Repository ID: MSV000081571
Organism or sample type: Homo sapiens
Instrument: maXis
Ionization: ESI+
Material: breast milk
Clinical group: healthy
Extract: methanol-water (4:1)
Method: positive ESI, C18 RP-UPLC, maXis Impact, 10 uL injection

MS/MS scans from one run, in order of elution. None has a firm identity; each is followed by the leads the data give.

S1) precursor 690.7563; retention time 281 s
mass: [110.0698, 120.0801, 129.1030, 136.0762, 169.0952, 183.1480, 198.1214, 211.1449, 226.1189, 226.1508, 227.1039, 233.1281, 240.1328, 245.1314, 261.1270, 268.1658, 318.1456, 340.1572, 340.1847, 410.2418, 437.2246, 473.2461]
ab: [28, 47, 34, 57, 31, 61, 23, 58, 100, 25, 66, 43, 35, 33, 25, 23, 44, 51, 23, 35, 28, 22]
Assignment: Fragments with one fitting formula: 136.0762 C8H10NO+, 120.0801 C8H10N+.

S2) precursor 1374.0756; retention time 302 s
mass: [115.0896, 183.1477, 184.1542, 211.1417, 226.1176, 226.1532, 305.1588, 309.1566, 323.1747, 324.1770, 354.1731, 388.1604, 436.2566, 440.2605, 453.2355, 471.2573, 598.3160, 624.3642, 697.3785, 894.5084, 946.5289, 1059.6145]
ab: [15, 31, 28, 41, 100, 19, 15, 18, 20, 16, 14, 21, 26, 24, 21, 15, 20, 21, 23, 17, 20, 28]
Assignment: Not annotated.

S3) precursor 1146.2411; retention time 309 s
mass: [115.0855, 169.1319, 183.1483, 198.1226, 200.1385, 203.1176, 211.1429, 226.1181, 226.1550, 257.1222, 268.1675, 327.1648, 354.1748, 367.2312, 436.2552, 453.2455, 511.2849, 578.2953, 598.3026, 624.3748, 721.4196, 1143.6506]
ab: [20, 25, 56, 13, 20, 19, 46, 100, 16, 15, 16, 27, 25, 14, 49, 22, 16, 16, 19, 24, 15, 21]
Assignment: Fragments with one fitting formula: 115.0855 C5H11N2O+.

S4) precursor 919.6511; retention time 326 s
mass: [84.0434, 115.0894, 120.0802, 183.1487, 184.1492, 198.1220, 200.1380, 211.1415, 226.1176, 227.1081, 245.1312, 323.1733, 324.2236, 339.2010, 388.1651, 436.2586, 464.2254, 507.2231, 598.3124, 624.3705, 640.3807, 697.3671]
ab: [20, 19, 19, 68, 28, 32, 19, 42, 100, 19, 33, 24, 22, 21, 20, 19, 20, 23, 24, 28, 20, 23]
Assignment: Fragments with one fitting formula: 120.0802 C8H10N+, 84.0434 C4H6NO+.

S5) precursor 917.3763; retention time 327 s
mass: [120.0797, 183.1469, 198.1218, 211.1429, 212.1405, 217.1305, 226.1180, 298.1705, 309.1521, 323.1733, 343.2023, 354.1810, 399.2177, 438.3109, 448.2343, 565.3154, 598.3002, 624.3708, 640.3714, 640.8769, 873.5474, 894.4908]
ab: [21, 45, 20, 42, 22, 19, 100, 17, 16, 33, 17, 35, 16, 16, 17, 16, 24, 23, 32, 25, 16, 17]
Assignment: Fragments with one fitting formula: 120.0797 C8H10N+.

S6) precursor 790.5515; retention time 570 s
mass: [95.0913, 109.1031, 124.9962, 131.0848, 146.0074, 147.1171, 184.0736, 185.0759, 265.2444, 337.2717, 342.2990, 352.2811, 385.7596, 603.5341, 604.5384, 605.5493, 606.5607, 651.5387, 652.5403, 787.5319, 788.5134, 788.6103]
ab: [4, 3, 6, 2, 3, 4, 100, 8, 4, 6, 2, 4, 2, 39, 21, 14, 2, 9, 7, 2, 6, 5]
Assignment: Probably PS 36:2, C42H78NO10P, as [M+H]+. What was isolated is the M+2 isotope of that ion. Estimated probability 0.74.
